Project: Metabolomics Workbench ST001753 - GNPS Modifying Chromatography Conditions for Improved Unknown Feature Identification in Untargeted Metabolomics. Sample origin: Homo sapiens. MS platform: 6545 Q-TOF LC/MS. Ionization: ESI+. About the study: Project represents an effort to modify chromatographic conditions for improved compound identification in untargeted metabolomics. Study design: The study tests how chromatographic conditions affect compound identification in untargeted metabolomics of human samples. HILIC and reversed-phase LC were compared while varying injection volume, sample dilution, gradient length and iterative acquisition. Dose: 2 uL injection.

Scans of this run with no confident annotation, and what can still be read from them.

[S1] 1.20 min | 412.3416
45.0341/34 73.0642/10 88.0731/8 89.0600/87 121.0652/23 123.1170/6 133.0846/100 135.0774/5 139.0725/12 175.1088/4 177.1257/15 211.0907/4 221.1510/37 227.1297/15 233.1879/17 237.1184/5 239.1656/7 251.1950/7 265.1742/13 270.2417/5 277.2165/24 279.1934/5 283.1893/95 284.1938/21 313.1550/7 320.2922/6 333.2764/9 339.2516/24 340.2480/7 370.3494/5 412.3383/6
Small ions: 123.1170 C9H15+, 121.0652 C8H9O+, 89.0600 C4H9O2+, 45.0341 C2H5O+. Often a marker: 89.0600 (polyethylene glycol unit); isomers are possible. Formula: undetermined. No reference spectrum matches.

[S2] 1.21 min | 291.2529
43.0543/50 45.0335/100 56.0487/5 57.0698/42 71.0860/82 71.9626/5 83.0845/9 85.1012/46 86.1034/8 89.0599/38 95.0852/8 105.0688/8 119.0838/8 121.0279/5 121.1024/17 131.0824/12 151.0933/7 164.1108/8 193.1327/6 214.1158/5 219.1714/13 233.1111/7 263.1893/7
Tentatively 2-[2-(2-decoxyethoxy)ethoxy]ethanol, CCCCCCCCCCOCCOCCOCCO or a related isomer (C16H34O4, [M+H]+). Likely class: Organooxygen compounds. Confidence 0.52.
Structure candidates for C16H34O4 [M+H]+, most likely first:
- 2-[2-(2-decoxyethoxy)ethoxy]ethanol, CCCCCCCCCCOCCOCCOCCO, p=0.40
- not listed, p=0.60
Peaks:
- 105.0688 = C8H9+
- 95.0852 = C7H11+
- 85.1012 = C6H13+
- 83.0845 = C6H11+
- 71.0860 = C5H11+
- 57.0698 = C4H9+
- 45.0335 = C2H5O+
- 43.0543 = C3H7+

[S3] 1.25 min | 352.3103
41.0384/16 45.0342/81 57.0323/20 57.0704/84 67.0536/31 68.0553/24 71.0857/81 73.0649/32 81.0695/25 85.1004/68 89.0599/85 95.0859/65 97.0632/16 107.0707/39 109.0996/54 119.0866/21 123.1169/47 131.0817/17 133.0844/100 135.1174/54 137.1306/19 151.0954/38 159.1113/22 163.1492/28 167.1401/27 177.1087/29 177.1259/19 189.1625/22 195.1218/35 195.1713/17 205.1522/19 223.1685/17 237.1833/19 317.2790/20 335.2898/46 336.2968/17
Small ions: 135.1174 C10H15+, 123.1169 C9H15+, 107.0707 C4H11O3+, 95.0859 C7H11+, 89.0599 C4H9O2+, 85.1004 C6H13+, 81.0695 C6H9+, 73.0649 C4H9O+, 71.0857 C5H11+, 67.0536 C5H7+, 57.0704 C4H9+, 45.0342 C2H5O+, 41.0384 C3H5+. Often a marker: 89.0599 (polyethylene glycol unit); isomers are possible. Formula: undetermined. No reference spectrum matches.

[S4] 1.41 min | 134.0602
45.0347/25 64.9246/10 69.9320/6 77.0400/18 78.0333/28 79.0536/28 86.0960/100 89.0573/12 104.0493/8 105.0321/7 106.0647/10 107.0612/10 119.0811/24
C8H8NO+; most likely C8H7NO as [M+H]+. No structure assigned.

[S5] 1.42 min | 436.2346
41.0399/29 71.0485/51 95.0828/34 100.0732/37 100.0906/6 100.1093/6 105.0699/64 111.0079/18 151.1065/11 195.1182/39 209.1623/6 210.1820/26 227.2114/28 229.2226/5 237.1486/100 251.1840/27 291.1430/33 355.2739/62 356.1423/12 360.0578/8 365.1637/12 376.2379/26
Small ions: 151.1065 C5H15N2O3+, 111.0079 C5H3O3+, 105.0699 C8H9+. Formula: undetermined. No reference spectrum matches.

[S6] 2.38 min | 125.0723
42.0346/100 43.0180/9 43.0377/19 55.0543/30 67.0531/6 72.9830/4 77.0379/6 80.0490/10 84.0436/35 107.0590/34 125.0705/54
Small ions: 80.0490 C5H6N+, 55.0543 C4H7+, 43.0180 C2H3O+, 42.0346 C2H4N+. Formula: undetermined. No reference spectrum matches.

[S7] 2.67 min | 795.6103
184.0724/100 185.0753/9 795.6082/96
Probably PC O-38:5, C46H84NO7P, as [M+H]+. What was isolated is the M+1 isotope of that ion. Confidence 0.90.

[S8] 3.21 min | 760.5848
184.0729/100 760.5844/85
Probably PC 34:1, C42H82NO8P, as [M+H]+. Confidence 0.89.
Peaks:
- 760.5844 = C42H83NO8P+ precursor
- 184.0729 = C5H15NO4P+

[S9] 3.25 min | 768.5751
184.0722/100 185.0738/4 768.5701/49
Ion formula probably C44H81NO7P+. What was isolated is the M+2 isotope of that ion. Confidence 0.54.

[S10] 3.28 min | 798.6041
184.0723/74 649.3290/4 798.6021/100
Ion formula probably C45H85NO8P+. Likely class: Glycerophospholipids. Confidence 0.89.
Peaks:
- 798.6021 = C45H85NO8P+ precursor
- 184.0723 = C5H15NO4P+

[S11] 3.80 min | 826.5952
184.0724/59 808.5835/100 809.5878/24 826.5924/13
C46H85NO9P+; most likely C46H84NO9P as [M+H]+. No structure assigned. Likely class: Glycerophospholipids. Confidence 0.85.
Peaks:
- 826.5924 = C46H85NO9P+ precursor
- 808.5835 = C46H83NO8P+ (loss of H2O)
- 184.0724 = C5H15NO4P+

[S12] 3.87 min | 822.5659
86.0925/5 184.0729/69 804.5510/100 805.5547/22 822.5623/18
Probably PC 38:6;O, C46H80NO9P, as [M+H]+. Confidence 0.80.
Peaks:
- 822.5623 = C46H81NO9P+ precursor
- 804.5510 = C46H79NO8P+ (loss of H2O)
- 184.0729 = C5H15NO4P+

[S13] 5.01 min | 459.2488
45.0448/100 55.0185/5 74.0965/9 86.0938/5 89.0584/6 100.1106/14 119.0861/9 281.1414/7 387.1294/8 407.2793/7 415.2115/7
Small ions: 119.0861 C9H11+, 74.0965 C4H12N+, 55.0185 C3H3O+. Formula: undetermined. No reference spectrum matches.

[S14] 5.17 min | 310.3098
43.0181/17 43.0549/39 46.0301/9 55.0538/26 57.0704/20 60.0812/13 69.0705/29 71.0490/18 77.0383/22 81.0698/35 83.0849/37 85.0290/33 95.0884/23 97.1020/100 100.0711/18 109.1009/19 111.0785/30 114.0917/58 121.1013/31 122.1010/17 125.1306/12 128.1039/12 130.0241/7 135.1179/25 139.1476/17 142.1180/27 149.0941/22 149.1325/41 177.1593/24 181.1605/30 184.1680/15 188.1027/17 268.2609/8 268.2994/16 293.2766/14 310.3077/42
A weak lead: FA 20:1 amide, C20H39NO, [M+H]+. Confidence 0.58.
Peaks:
- 310.3077 = C20H40NO+ precursor
- 268.2994 = C18H38N+ (loss of C2H2O)
- 149.1325 = C11H17+
- 139.1476 = C10H19+
- 121.1013 = C9H13+
- 114.0917 = C6H12NO+
- 109.1009 = C8H13+
- 97.1020 = C7H13+
- 83.0849 = C6H11+
- 81.0698 = C6H9+
- 77.0383 = C6H5+
- 71.0490 = C4H7O+
- 69.0705 = C5H9+
- 60.0812 = C3H10N+
- 57.0704 = C4H9+
- 55.0538 = C4H7+
- 43.0549 = C3H7+
- 43.0181 = C2H3O+

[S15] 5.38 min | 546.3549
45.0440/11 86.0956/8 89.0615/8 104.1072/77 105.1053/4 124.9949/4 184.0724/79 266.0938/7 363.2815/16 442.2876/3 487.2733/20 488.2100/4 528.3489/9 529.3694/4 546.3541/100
Ion formula probably C26H54NNaO7P+. Likely class: Glycerophospholipids. Confidence 0.67.
Peaks:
- 546.3541 = C26H54NNaO7P+ precursor
- 104.1072 = C5H14NO+
- 86.0956 = C5H12N+
